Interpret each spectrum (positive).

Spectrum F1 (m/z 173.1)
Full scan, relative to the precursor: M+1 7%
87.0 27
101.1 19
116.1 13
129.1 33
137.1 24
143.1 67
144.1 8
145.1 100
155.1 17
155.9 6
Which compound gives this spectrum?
Best ion formula, uncertain: C8H17N2O2+. This ion alone may not settle the call. Retention time: 12.1 min. Energy setting: 35.

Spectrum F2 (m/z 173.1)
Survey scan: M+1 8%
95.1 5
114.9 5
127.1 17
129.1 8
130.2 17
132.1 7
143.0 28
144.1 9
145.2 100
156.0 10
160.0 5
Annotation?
Best ion formula, uncertain: C8H17N2O2+. This ion alone may not settle the call. Retention time: 12.1 min. Energy setting: 35.

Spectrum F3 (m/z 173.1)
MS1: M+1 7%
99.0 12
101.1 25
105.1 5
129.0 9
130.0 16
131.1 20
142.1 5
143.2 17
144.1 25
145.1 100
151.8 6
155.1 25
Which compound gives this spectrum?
Best ion formula, uncertain: C8H17N2O2+. This ion alone may not settle the call. Retention time: 12.1 min. Energy setting: 35.

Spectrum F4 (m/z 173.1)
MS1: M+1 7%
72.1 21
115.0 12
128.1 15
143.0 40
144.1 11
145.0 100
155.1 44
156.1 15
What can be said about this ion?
Best ion formula, uncertain: C8H17N2O2+. This ion alone may not settle the call. Retention time: 12.1 min. Energy setting: 35.

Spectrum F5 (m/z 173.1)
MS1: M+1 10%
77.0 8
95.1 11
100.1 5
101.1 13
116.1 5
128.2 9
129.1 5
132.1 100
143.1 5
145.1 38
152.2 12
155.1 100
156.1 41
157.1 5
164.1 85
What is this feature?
Best ion formula, uncertain: C8H17N2O2+. This ion alone may not settle the call. Retention time: 12.3 min. Energy setting: 35.

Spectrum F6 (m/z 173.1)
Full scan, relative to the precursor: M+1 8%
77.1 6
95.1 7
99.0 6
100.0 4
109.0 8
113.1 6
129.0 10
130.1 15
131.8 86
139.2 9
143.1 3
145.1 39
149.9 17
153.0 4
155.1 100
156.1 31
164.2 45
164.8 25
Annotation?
Best ion formula, uncertain: C8H17N2O2+. This ion alone may not settle the call. Retention time: 12.3 min. Energy setting: 35.

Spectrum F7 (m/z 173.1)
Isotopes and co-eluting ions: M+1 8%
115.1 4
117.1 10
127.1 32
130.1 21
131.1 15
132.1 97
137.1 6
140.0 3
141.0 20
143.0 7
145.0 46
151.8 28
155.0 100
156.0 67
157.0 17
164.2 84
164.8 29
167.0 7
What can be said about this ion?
Best ion formula, uncertain: C8H17N2O2+. This ion alone may not settle the call. Retention time: 12.3 min. Energy setting: 35.

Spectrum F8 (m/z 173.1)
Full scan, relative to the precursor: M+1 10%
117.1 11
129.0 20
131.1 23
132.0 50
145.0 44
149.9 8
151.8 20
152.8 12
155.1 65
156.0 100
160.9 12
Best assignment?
Best ion formula, uncertain: C8H17N2O2+. This ion alone may not settle the call. Retention time: 12.4 min. Energy setting: 35.

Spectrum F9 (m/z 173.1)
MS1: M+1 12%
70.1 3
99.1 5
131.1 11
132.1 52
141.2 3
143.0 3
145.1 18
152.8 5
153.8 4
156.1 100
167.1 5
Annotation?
Best ion formula, uncertain: C8H17N2O2+. This ion alone may not settle the call. Retention time: 12.4 min. Energy setting: 35.

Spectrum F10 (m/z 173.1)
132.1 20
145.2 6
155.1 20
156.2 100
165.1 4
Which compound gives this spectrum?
Best ion formula, uncertain: C8H17N2O2+. This ion alone may not settle the call. Retention time: 12.4 min. Energy setting: 35.

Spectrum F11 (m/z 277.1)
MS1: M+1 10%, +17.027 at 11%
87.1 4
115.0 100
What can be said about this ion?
Best ion formula, uncertain: C9H18NaO8+. Retention time: 12.8 min. Energy setting: 35.
Structure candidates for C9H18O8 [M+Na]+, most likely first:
  OCC(O)COC1OC(CO)C(O)C(O)C1O, p=0.30
  none of these, p=0.70

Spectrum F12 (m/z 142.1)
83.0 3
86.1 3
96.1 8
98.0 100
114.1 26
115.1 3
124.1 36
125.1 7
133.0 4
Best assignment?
Best ion formula, uncertain: C6H12N3O+. This scan alone may not settle the call. Retention time: 13.4 min. Energy setting: 35.

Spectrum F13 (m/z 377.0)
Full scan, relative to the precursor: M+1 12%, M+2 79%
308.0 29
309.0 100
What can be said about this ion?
Likely inorganic or metal-containing ion. This scan alone may not settle the call. Retention time: 13.5 min. Energy setting: 35.

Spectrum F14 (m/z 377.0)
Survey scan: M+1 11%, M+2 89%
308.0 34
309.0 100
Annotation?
Likely inorganic or metal-containing ion. This scan alone may not settle the call. Retention time: 13.9 min. Energy setting: 35.

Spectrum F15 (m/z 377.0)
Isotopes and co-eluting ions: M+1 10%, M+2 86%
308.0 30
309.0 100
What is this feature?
Likely inorganic or metal-containing ion. This scan alone may not settle the call. Retention time: 14.0 min. Energy setting: 35.

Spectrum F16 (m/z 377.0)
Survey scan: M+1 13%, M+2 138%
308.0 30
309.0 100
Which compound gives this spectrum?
Likely inorganic or metal-containing ion. This scan alone may not settle the call. Retention time: 14.0 min. Energy setting: 35.

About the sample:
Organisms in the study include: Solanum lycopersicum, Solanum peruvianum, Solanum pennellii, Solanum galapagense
Mass spectrometer: LTQ-FT (Thermo Fisher Scientific)
This injection: cultivar: LA1589; organism: Solanum pimpinellifolium; tissue: fruit
Data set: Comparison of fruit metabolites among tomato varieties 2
